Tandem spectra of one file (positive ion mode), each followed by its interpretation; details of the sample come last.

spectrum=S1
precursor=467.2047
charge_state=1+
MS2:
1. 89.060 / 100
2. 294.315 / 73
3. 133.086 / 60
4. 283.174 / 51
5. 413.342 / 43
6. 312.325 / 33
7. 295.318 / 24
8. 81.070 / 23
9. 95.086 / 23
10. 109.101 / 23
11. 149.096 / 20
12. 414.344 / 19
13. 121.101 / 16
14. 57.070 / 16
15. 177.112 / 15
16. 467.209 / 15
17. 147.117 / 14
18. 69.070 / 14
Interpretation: Tentative composition C25H32NaO7+. This ion alone may not settle the call. Elutes at 326 s.

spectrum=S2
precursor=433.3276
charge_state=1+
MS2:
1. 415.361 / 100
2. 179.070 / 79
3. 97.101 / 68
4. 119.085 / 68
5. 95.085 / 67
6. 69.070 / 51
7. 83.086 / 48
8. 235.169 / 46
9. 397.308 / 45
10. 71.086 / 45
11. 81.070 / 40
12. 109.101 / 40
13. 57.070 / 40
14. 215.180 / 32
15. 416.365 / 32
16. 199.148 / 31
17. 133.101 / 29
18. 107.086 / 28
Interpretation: Precursor loses 2 H2O to 397.308. Small ions: 119.085 C9H11+, 97.101 C7H13+, 95.085 C7H11+. Formula: undetermined. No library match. Elutes at 326 s.

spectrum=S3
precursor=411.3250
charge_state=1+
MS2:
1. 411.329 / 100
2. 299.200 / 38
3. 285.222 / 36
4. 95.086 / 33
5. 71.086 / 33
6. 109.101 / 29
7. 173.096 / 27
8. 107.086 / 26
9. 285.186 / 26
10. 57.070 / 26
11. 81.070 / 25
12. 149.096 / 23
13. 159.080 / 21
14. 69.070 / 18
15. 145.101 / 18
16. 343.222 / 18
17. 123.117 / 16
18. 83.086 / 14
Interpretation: Small ions: 109.101 C8H13+, 95.086 C7H11+, 71.086 C5H11+. Formula: undetermined. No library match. Elutes at 326 s.

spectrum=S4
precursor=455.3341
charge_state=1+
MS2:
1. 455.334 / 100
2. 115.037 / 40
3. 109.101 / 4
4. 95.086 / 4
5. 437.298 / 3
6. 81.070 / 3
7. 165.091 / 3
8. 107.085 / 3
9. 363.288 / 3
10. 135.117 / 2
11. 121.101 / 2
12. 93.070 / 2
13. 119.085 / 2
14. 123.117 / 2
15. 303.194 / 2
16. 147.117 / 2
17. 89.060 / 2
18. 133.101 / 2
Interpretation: Tentative composition C24H48NaO6+. A better scan would help confirm this. Elutes at 327 s.

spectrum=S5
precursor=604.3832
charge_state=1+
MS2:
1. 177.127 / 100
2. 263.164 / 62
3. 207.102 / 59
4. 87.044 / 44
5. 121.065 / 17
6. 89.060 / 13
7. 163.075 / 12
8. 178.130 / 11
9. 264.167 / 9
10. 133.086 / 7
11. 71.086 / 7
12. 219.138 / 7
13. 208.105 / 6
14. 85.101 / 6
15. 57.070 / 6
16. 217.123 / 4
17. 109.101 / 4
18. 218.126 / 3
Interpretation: Fragments: 263.164 C16H23O3+, 207.102 C12H15O3+, 177.127 C12H17O+, 87.044 C4H7O2+. Likely Cc1cc(CCC(=O)OCCOCCOCCOC(=O)CCc2cc(C)c(O)c(C(C)(C)C)c2)cc(C(C)(C)C)c1O (C34H50O8, [M+NH4]+). Class: Benzene and substituted derivatives. Elutes at 327 s.
Ranked candidates for C34H50O8 [M+NH4]+: Cc1cc(CCC(=O)OCCOCCOCCOC(=O)CCc2cc(C)c(O)c(C(C)(C)C)c2)cc(C(C)(C)C)c1O (84%); none of these (16%)

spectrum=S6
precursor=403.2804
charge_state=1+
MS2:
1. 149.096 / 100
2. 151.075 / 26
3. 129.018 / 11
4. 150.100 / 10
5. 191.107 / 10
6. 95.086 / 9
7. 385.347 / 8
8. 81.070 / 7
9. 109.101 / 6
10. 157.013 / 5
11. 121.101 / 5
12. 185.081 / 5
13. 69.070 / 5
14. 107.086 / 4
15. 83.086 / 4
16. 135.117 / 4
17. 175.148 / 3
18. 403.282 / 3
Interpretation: Candidate ion formulas, none certain: C20H39N2O6+, score 0.89. Top candidate: [M+H]+ of C20H38N2O6. If C20H39N2O6+: fragment formulas: 151.075 C9H11O2+, 149.096 C10H13O+. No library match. Elutes at 328 s.

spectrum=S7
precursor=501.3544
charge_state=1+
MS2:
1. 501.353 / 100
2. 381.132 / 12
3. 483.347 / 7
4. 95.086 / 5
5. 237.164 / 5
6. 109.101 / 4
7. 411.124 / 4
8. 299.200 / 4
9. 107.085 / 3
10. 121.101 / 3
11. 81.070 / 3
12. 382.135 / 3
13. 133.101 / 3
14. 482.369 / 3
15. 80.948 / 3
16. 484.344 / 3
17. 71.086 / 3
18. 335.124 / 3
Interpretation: Small ions: 109.101 C8H13+, 107.085 C8H11+, 95.086 C7H11+. Formula: undetermined. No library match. Elutes at 328 s.

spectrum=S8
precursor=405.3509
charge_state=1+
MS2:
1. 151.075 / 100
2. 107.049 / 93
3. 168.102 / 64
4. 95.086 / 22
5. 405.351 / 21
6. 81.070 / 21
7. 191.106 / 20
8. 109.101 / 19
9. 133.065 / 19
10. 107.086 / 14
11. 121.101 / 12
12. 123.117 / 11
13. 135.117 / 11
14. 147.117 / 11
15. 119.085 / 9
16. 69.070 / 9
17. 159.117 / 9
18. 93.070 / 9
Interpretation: The ion is C30H45+. A better scan would help confirm this. Some main peaks are unassigned, so the spectrum may be mixed. Elutes at 329 s.

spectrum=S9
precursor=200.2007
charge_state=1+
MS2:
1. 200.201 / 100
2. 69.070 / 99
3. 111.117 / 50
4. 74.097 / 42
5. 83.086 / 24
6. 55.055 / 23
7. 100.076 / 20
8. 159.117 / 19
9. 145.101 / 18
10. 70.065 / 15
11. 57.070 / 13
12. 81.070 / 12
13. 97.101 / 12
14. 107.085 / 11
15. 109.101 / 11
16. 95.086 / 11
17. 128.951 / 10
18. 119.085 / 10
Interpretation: Ion C12H26NO+, likely [M+H]+ of C12H25NO; structure open. Elutes at 329 s.

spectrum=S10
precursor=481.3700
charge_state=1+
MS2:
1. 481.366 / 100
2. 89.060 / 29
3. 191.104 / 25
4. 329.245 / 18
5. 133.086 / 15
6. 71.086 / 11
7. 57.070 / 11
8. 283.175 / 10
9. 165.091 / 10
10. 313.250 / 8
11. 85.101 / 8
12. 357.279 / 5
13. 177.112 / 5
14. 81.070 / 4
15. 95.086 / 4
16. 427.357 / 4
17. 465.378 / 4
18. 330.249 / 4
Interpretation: Small ions: 89.060 C4H9O2+, 71.086 C5H11+, 57.070 C4H9+. Possible markers: 89.060 (polyethylene glycol unit). Formula: undetermined. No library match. Elutes at 329 s.

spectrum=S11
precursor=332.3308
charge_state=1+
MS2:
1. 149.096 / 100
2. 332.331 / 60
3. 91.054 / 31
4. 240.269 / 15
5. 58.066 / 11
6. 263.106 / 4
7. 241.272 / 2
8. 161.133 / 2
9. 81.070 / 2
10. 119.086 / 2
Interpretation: Likely Benzyl-dimethyl-tetradecylammonium, CCCCCCCCCCCCCC[N+](C)(C)Cc1ccccc1 or a close isomer (C23H42N, [M]+). Elutes at 330 s.

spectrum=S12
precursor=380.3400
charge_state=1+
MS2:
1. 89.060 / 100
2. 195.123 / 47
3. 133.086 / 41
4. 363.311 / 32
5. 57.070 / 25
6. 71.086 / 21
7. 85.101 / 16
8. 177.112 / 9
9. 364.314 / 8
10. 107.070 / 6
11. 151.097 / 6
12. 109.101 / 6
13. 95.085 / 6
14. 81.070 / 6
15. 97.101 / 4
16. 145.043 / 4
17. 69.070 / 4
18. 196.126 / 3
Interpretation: Likely 3,6,9,12-Tetraoxatetracosan-1-ol, CCCCCCCCCCCCOCCOCCOCCOCCO or a close isomer (C20H42O5, [M+NH4]+). Class: Organooxygen compounds. Elutes at 330 s.
Ranked candidates for C20H42O5 [M+NH4]+: 3,6,9,12-Tetraoxatetracosan-1-ol, CCCCCCCCCCCCOCCOCCOCCOCCO (78%); 2-[2-[2-[2-(5-methylundecoxy)ethoxy]ethoxy]ethoxy]ethanol, CCCCCCC(C)CCCCOCCOCCOCCOCCO (5%); none of these (17%)

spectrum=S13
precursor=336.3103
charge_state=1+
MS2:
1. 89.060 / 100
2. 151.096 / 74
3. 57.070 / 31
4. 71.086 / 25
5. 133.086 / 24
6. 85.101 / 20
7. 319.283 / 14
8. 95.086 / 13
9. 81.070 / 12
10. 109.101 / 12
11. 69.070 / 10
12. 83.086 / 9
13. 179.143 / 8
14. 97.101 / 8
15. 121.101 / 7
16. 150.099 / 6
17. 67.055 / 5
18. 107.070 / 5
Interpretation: Precursor loses NH3 to 319.283. Likely Triethylene Glycol Monododecyl Ether, CCCCCCCCCCCCOCCOCCOCCO or a close isomer (C18H38O4, [M+NH4]+). Class: Organooxygen compounds. Elutes at 331 s.
Ranked candidates for C18H38O4 [M+NH4]+: Triethylene Glycol Monododecyl Ether, CCCCCCCCCCCCOCCOCCOCCO (77%); 2-[2-[2-(10-methylundecoxy)ethoxy]ethoxy]ethanol, CC(C)CCCCCCCCCOCCOCCOCCO (3%); none of these (20%)

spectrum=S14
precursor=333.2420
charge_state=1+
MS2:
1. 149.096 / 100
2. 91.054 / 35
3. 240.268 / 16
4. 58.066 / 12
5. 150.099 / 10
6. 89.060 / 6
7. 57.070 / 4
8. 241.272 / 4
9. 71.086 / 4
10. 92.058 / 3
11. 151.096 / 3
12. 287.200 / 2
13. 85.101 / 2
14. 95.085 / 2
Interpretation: Tentative composition C19H34NaO3+. A better scan would help confirm this. Elutes at 331 s.

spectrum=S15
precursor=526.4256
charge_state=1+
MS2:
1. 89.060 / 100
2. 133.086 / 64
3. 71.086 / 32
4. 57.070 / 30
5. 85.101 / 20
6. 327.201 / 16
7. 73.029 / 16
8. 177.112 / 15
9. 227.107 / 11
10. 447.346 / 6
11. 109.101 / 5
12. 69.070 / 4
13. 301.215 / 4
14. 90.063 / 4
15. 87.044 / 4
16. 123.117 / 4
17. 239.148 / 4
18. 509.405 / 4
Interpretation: Tentative composition C32H57NNaO3+. This ion alone may not settle the call. Elutes at 331 s.

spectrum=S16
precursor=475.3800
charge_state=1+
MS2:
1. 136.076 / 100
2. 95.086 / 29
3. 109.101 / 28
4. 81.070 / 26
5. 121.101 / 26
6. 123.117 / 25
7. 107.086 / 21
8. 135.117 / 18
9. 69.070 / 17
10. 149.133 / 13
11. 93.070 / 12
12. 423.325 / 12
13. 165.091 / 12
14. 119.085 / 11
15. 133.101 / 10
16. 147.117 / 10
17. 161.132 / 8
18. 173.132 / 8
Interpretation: Ion C30H51O4+, likely [M+H]+ of C30H50O4; structure open. Class: Prenol lipids. Elutes at 332 s.

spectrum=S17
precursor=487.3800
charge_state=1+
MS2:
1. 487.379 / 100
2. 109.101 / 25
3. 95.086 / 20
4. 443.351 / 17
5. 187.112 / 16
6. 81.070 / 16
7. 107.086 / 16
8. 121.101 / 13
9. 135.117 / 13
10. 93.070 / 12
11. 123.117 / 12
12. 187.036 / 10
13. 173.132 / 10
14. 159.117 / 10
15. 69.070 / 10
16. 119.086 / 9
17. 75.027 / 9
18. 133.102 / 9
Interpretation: Tentative composition C31H51O4+. A better scan would help confirm this. Elutes at 332 s.

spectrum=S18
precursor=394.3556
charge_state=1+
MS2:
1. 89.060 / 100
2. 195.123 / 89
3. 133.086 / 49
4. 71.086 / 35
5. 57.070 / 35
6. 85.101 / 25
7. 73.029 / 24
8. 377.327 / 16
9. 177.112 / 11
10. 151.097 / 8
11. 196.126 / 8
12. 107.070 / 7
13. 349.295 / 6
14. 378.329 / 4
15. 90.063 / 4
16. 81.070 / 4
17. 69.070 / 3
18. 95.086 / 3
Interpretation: Ion C21H48NO5+, likely [M+NH4]+ of C21H44O5; structure open. Elutes at 332 s.
Ranked candidates for C21H44O5 [M+NH4]+: 2-[2-[2-(2-tridecoxyethoxy)ethoxy]ethoxy]ethanol, CCCCCCCCCCCCCOCCOCCOCCOCCO (30%); none of these (70%)

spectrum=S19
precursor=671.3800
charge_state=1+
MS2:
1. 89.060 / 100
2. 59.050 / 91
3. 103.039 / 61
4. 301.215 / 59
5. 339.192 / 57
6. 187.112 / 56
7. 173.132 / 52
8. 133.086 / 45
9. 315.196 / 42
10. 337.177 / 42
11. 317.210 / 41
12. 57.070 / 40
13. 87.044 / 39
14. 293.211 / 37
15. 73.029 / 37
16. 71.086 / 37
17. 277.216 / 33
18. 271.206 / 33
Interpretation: Small ions: 103.039 C4H7O3+, 89.060 C4H9O2+, 59.050 C3H7O+. Possible markers: 89.060 (polyethylene glycol unit). Formula: undetermined. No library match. Elutes at 332 s.

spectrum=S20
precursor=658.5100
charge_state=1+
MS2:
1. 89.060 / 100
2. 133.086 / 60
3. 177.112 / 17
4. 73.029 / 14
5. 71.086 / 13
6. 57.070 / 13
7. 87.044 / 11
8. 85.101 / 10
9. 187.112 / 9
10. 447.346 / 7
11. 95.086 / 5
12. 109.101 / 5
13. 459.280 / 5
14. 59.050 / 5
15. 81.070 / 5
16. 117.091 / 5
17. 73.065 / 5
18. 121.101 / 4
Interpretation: Fragments: 177.112 C8H17O4+, 89.060 C4H9O2+, 73.029 C3H5O2+. Ion C33H72NO11+, likely [M+NH4]+ of C33H68O11; structure open. Elutes at 333 s.
Ranked candidates for C33H68O11 [M+NH4]+: C13-Alcohol-10-ethoxylate, CCCCCCCCCCCCCOCCOCCOCCOCCOCCOCCOCCOCCOCCOCCO (22%); CCCCCCCCCCCC(C)OCCOCCOCCOCCOCCOCCOCCOCCOCCOCCO (20%); CC(C)CCCCCCCCCCOCCOCCOCCOCCOCCOCCOCCOCCOCCOCCO (5%); none of these (53%)

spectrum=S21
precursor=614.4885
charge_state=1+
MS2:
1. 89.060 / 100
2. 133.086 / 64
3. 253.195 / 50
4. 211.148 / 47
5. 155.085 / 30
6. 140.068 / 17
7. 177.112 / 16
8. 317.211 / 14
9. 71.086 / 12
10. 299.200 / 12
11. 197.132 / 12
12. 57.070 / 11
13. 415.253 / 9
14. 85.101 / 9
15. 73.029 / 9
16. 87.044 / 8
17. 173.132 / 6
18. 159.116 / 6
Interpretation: Small ions: 155.085 C12H11+, 89.060 C4H9O2+, 71.086 C5H11+. Possible markers: 89.060 (polyethylene glycol unit). Formula: undetermined. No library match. Elutes at 333 s.

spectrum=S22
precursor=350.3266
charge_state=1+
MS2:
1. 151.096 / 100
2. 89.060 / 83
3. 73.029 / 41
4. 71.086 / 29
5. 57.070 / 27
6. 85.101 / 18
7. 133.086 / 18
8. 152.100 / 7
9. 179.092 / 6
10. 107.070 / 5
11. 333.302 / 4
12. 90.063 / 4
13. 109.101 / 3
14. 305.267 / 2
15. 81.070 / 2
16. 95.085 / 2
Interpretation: Fragment formulas: 151.096 C6H15O4+, 73.029 C3H5O2+, 71.086 C5H11+, 57.070 C4H9+. [M+NH4]+ of C19H40O4; a weak lead is 2-[2-(2-tridecoxyethoxy)ethoxy]ethanol, CCCCCCCCCCCCCOCCOCCOCCO or something close to it. Elutes at 333 s.
Ranked candidates for C19H40O4 [M+NH4]+: 2-[2-(2-tridecoxyethoxy)ethoxy]ethanol, CCCCCCCCCCCCCOCCOCCOCCO (57%); 2-[2-[2-(11-methyldodecoxy)ethoxy]ethoxy]ethanol, CC(C)CCCCCCCCCCOCCOCCOCCO (7%); none of these (36%)

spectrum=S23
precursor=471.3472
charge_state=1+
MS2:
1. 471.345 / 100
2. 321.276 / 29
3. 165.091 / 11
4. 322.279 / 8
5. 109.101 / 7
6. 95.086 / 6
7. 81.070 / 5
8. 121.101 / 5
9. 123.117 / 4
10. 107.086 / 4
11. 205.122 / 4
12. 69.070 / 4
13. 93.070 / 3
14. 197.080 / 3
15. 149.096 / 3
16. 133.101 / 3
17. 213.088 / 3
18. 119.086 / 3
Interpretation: The ion is C30H47O4+. Elutes at 334 s.

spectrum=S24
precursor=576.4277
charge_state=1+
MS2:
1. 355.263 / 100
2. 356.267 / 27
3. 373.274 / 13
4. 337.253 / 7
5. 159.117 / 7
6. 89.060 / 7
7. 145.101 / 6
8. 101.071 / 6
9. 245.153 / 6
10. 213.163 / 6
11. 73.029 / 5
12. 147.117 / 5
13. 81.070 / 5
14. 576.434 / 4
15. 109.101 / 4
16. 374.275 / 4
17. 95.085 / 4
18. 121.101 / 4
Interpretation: Small ions: 159.117 C12H15+, 145.101 C11H13+, 89.060 C4H9O2+. Formula: undetermined. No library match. Elutes at 334 s.

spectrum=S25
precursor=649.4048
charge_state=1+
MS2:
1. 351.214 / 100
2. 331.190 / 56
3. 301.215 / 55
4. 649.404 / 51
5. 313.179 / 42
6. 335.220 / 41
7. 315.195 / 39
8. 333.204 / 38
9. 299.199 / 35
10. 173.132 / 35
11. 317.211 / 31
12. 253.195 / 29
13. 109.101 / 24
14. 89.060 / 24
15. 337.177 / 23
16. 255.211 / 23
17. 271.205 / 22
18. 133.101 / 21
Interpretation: Small ions: 173.132 C13H17+, 109.101 C8H13+, 89.060 C4H9O2+. Possible markers: 89.060 (polyethylene glycol unit). Candidate ion formulas, none certain: C35H57N2O9+, score 0.09. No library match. Elutes at 334 s.

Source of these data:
Organism: Rattus norvegicus
Mass spectrometer: Q Exactive
Study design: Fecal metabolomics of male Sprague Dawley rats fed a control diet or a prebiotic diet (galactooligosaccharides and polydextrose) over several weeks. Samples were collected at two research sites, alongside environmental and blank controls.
Sample: material: feces
Study: ONR RatStudy
Repository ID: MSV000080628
